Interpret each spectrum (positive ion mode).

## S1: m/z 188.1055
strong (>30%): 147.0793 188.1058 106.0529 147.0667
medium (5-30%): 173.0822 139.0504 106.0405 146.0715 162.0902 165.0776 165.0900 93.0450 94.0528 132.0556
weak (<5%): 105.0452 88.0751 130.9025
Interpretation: Fragments with one fitting formula: 173.0822 C9H9N4+, 147.0667 C7H7N4+, 146.0715 C8H8N3+, 132.0556 C7H6N3+. Observed at 0.3 min.

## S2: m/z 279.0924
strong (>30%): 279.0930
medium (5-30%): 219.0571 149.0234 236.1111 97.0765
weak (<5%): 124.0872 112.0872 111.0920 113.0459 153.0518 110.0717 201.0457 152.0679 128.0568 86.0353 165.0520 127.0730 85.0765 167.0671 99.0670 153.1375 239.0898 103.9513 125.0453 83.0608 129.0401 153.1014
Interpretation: Fragments with one fitting formula: 112.0872 C5H10N3+, 111.0920 C6H11N2+, 110.0717 C5H8N3+, 99.0670 C3H7N4+, 97.0765 C5H9N2+, 85.0765 C4H9N2+, 83.0608 C4H7N2+. Observed at 0.3 min.

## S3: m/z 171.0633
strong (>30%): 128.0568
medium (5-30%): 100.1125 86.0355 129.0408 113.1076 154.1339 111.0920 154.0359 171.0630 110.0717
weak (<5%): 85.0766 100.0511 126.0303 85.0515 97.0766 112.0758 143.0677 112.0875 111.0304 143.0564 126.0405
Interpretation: Best ion formula, uncertain: C4H7N6O2+. Observed at 0.3 min.
Ranked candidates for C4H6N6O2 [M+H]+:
- NC(=O)Nc1nc(N)nc(O)n1 (in silico): 11%
- not listed: 89%

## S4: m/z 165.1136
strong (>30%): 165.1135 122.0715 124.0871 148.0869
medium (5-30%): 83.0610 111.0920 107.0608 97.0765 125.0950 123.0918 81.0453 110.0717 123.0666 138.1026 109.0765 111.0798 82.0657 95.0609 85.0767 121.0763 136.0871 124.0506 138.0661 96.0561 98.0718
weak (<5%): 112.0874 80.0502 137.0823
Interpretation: The ion at 83.0610 would be the monomer if this is a proton-bound dimer. Losses from the precursor: NH3 to 148.0869, HCN to 138.1026, C3H6 to 123.0666. Fragments with one fitting formula: 148.0869 C8H10N3+, 138.1026 C7H12N3+, 123.0918 C7H11N2+, 123.0666 C5H7N4+, 121.0763 C7H9N2+, 112.0874 C5H10N3+, 111.0920 C6H11N2+, 110.0717 C5H8N3+, 109.0765 C6H9N2+, 107.0608 C6H7N2+, 98.0718 C4H8N3+, 97.0765 C5H9N2+, 96.0561 C4H6N3+, 95.0609 C5H7N2+, 85.0767 C4H9N2+, 83.0610 C4H7N2+, 82.0657 C5H8N+, 81.0453 C4H5N2+, 80.0502 C5H6N+. Observed at 0.3 min.

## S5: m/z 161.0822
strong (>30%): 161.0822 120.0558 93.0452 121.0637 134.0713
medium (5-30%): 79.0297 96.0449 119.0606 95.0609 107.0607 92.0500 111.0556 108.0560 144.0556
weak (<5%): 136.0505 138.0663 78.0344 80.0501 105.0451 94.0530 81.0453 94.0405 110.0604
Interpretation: Fragments with one fitting formula: 144.0556 C8H6N3+, 119.0606 C7H7N2+, 108.0560 C5H6N3+, 107.0607 C6H7N2+, 96.0449 C5H6NO+, 95.0609 C5H7N2+, 93.0452 C5H5N2+, 92.0500 C6H6N+, 79.0297 C4H3N2+. Observed at 0.5 min.

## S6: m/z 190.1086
strong (>30%): 149.0822 [C6H13O4+] 190.1086 [C8H16NO4+ precursor] 150.0900 173.0822 [C8H13O4+] 80.0501 [C5H6N+] 163.0977 [C7H15O4+]
medium (5-30%): 148.0868 122.0715 108.0560 110.0717 124.0871 111.0795 107.0607 81.0453 147.0665 [C6H11O4+] 136.0871 95.0609 132.0556 83.0611
weak (<5%): 146.0712 134.0715 123.0668 120.0560 135.0667 121.0763 109.0641 109.0764 148.9960
Interpretation: Ion formula C8H16NO4+; adduct and structure open. This scan alone may not settle the call. Observed at 0.5 min.

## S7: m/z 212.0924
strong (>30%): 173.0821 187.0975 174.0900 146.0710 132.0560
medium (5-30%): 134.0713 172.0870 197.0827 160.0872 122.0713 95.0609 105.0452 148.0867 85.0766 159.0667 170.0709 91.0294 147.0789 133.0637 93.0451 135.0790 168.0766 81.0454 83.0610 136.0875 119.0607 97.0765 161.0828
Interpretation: Fragments with one fitting formula: 161.0828 C8H9N4+, 160.0872 C9H10N3+, 159.0667 C8H7N4+, 132.0560 C7H6N3+, 119.0607 C7H7N2+, 105.0452 C6H5N2+, 95.0609 C5H7N2+, 93.0451 C5H5N2+, 91.0294 C5H3N2+, 83.0610 C4H7N2+, 81.0454 C4H5N2+. Observed at 0.5 min.

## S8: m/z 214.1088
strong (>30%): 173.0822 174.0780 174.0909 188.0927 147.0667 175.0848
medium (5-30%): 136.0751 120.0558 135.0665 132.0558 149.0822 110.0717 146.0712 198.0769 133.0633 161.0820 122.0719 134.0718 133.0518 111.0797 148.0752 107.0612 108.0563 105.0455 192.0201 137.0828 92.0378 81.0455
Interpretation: Fragments with one fitting formula: 174.0780 C8H8N5+, 173.0822 C9H9N4+, 147.0667 C7H7N4+, 135.0665 C6H7N4+, 132.0558 C7H6N3+, 108.0563 C5H6N3+, 107.0612 C6H7N2+, 105.0455 C6H5N2+. Observed at 0.6 min.

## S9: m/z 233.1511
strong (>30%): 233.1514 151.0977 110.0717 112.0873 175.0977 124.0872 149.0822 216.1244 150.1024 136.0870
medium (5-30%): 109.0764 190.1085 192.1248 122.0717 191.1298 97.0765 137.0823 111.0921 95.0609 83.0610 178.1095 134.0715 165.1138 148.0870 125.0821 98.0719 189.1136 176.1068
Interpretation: Best ion formula, uncertain: C10H21N2O4+. This ion alone may not settle the call. Observed at 0.6 min.

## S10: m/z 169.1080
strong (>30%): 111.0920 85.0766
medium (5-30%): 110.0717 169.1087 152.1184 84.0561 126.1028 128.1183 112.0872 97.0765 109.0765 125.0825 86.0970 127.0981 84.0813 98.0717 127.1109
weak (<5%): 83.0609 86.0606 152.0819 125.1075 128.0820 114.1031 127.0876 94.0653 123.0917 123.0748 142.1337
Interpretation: Fragments with one fitting formula: 127.0981 C5H11N4+, 126.1028 C6H12N3+, 125.0825 C5H9N4+, 112.0872 C5H10N3+, 111.0920 C6H11N2+, 110.0717 C5H8N3+, 109.0765 C6H9N2+, 98.0717 C4H8N3+, 97.0765 C5H9N2+, 86.0970 C5H12N+, 85.0766 C4H9N2+, 84.0813 C5H10N+, 84.0561 C3H6N3+. Observed at 0.6 min.

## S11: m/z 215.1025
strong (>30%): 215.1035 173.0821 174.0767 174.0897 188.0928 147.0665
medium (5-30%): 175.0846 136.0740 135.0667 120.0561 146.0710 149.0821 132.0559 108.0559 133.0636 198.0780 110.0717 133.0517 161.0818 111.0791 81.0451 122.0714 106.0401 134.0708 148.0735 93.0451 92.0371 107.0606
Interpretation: Fragments with one fitting formula: 174.0767 C7H12NO4+, 161.0818 C7H13O4+, 149.0821 C7H9N4+, 147.0665 C7H7N4+, 135.0667 C6H7N4+, 133.0517 C6H5N4+, 132.0559 C7H6N3+, 110.0717 C5H8N3+, 108.0559 C5H6N3+, 107.0606 C6H7N2+, 106.0401 C5H4N3+, 93.0451 C5H5N2+, 81.0451 C4H5N2+. Observed at 0.7 min.

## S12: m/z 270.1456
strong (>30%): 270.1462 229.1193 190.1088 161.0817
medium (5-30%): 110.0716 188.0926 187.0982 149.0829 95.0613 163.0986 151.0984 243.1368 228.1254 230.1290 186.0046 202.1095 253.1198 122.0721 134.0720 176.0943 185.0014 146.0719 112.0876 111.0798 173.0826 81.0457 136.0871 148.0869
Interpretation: Fragments with one fitting formula: 173.0826 C9H9N4+, 163.0986 C8H11N4+, 161.0817 C7H13O4+, 151.0984 C7H11N4+, 149.0829 C7H9N4+, 148.0869 C8H10N3+, 112.0876 C5H10N3+, 110.0716 C5H8N3+. Observed at 0.7 min.

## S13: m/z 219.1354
strong (>30%): 219.1359 [C9H19N2O4+ precursor] 136.0869 110.0717 178.1086 [C7H16NO4+] 137.0823 202.1087 [C9H16NO4+] 161.0821 [C7H13O4+] 177.1135 [C8H17O4+] 111.0919 [C6H11N2+] 112.0874
medium (5-30%): 151.0976 [C6H15O4+] 109.0764 [C6H9N2+] 95.0608 [C5H7N2+] 135.0669 134.0714 176.0922 [C7H14NO4+] 111.0796 120.0559 160.0873 149.0822 [C6H13O4+] 96.0561 94.0655 [C6H8N+] 83.0611 [C4H7N2+] 125.0828 126.0776 122.0716 111.0671 150.1030
Interpretation: Ion formula C9H19N2O4+; adduct and structure open. Class: Carboxylic acids and derivatives. This scan alone may not settle the call. Observed at 0.7 min.

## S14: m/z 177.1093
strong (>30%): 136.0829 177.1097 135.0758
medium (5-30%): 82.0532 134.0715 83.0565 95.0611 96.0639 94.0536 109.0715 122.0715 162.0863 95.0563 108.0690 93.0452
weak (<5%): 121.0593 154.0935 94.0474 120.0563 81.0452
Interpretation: Unknown. Observed at 0.8 min.

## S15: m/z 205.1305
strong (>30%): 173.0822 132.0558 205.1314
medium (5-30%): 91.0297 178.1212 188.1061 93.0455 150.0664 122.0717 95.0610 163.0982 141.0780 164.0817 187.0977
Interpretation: Fragments with one fitting formula: 132.0558 C7H6N3+, 95.0610 C5H7N2+. Observed at 0.9 min.

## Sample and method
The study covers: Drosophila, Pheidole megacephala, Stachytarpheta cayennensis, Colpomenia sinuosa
Mass spectrometer: Q Exactive
Method: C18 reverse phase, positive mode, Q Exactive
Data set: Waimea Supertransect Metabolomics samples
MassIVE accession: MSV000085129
